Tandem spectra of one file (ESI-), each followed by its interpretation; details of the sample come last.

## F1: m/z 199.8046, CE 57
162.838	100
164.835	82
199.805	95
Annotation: Reads as inorganic or metal-containing ion. Retention 131 s.

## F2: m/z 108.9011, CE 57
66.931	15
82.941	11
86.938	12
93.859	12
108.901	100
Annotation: Reads as inorganic or metal-containing ion. Retention 136 s.

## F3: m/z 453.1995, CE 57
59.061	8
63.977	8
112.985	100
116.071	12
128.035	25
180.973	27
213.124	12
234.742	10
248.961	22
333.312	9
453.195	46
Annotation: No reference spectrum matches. No formula scored well. Retention 153 s.

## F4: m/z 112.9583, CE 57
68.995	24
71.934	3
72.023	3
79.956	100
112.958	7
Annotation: Reads as inorganic or metal-containing ion. The spectrum may be mixed. Retention 185 s.

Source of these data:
Mass spectrometer: Thermo Q Exactive HF hybrid Orbitrap
Treatment: Tramadolhydrochloride
Medium: Brain Heart Infusion
Dose: 20 µM
Run type: medium control
Material: bacterial growth medium
Sample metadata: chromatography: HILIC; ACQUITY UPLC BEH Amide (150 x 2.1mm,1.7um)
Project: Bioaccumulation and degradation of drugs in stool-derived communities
